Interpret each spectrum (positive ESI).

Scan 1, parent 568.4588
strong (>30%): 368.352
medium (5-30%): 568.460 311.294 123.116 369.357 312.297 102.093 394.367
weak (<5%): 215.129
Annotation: Likely formula C33H61NO6 ([M+H]+, ion C33H62NO6+). tR 8.0 min.
Candidates for C33H61NO6 [M+H]+, with the chance of each: 21% CCCCCCCCCCCCCCCCCC(=O)OCCN1C(C)(C)CC(OC(=O)CCC(=O)O)CC1(C)C (in silico) | 79% other
Peaks: 568.460 precursor | 394.367 C25H48NO2+ | 368.352 C23H46NO2+ | 311.294 C20H39O2+

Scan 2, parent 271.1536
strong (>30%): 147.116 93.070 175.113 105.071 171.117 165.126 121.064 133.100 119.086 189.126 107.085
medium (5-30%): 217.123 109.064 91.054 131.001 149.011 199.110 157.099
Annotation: Neutral losses: 3 H2O to 217.123. Small ions: 171.117 C13H15+, 147.116 C11H15+, 119.086 C9H11+, 107.085 C8H11+, 93.070 C7H9+, 91.054 C7H7+. No confident formula. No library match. tR 3.7 min.

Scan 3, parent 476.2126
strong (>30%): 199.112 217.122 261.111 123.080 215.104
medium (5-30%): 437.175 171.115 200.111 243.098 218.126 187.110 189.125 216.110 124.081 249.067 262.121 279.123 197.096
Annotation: Likely formula C21H30O11 ([M+NH4]+, ion C21H34NO11+). A better scan would help confirm this. tR 1.8 min.
Candidates for C21H30O11 [M+NH4]+, with the chance of each: 12% CC(C=CC1(O)C2(C)CC(OC3OC(CO)C(O)C(O)C3O)CC1(C)C(=O)O2)=CC(=O)O | 8% CC(C=CC1(O)C2(C)CC(OCC3OC(O)C(O)C(O)C3O)CC1(C)C(=O)O2)=CC(=O)O | 5% CC1C(OC2OC(CO)C(O)C(O)C2O)CCC2(C)C(O)c3ccoc3C(O)(C(=O)O)C12 | 75% other
Peaks: 279.123 C15H19O5+ | 261.111 C15H17O4+ | 217.122 C14H17O2+ | 199.112 C14H15O+ | 197.096 C14H13O+ | 123.080 C8H11O+

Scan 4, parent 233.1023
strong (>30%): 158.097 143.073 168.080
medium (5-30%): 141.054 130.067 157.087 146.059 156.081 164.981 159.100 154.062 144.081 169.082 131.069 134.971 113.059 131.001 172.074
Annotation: Small ions: 141.054 C7H9O3+. No confident formula. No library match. tR 1.8 min.

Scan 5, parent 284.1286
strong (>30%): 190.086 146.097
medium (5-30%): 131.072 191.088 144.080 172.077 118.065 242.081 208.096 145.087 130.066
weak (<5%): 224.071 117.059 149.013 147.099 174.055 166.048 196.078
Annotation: Small ions: 144.080 C10H10N+, 118.065 C8H8N+. No confident formula. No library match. tR 4.6 min.

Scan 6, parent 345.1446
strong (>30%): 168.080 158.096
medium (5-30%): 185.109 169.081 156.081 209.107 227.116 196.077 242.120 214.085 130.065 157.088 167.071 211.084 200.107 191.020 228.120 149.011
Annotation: Small ions: 158.096 C11H12N+, 156.081 C11H10N+, 130.065 C9H8N+. No confident formula. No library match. tR 4.8 min.

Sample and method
Sample origin: Malus domestica
Mass spectrometer: maXis
Run details: strain: Ribston Pippin; method: maXis Impact, C18, positive; material: apple cider; extract: methanol-water (4:1)
MassIVE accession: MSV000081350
